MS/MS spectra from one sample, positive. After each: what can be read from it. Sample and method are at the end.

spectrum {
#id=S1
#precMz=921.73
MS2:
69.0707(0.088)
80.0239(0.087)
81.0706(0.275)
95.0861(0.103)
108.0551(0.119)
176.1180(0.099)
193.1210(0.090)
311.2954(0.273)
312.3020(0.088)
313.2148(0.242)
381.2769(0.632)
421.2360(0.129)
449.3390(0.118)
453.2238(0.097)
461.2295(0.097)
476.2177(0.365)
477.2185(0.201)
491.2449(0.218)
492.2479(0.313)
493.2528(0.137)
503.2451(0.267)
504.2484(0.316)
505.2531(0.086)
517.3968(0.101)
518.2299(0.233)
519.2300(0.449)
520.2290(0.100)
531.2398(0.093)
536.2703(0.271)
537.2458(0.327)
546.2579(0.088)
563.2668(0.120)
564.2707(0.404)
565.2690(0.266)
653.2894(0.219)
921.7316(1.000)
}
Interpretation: Fragments with one fitting formula: 95.0861 C7H11+, 80.0239 C3H2N3+. RT 10.6 min.

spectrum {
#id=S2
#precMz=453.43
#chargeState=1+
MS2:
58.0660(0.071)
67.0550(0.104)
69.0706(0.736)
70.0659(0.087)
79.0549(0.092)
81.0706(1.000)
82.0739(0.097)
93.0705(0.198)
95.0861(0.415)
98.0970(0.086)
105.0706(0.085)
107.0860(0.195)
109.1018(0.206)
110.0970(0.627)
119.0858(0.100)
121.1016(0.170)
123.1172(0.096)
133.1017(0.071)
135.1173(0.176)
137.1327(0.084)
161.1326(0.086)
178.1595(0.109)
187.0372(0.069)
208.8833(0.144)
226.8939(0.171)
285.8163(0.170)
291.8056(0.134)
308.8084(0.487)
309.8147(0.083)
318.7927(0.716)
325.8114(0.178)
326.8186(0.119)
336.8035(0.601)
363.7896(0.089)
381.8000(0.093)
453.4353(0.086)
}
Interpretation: Fragments with one fitting formula: 161.1326 C12H17+, 137.1327 C10H17+, 135.1173 C10H15+, 133.1017 C10H13+, 123.1172 C9H15+, 119.0858 C9H11+, 110.0970 C7H12N+, 109.1018 C8H13+, 107.0860 C8H11+, 98.0970 C6H12N+, 95.0861 C7H11+. RT 10.6 min.

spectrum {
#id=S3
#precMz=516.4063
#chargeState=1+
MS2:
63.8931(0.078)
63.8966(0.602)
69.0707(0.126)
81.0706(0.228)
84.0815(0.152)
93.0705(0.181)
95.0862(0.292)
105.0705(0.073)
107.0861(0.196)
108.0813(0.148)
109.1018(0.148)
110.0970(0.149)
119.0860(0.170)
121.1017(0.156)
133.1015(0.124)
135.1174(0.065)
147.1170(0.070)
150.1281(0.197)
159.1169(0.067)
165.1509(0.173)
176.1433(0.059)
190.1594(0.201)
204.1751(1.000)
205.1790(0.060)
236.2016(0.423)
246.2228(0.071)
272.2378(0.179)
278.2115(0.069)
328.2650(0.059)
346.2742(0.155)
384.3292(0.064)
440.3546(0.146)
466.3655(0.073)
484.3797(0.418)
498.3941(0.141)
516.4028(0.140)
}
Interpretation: Fragments with one fitting formula: 159.1169 C12H15+, 150.1281 C10H16N+, 147.1170 C11H15+, 135.1174 C10H15+, 133.1015 C10H13+, 119.0860 C9H11+, 110.0970 C7H12N+, 109.1018 C8H13+, 108.0813 C7H10N+, 107.0861 C8H11+, 105.0705 C8H9+, 93.0705 C7H9+. RT 10.6 min.

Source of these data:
Sample origin: Euphorbiaceae
Acquired on: Q-Exactive Plus
Preparation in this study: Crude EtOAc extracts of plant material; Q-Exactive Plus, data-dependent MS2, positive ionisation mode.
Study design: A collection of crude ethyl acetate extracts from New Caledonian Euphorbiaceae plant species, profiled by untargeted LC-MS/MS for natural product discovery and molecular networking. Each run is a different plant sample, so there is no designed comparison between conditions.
Method: Q-Exactive Plus, ddMS2, positive mode
Setting: New Caledonia
Extract: ethyl acetate
Material: plant crude extract
Dataset: New Caledonian Euphorbiaceae part1
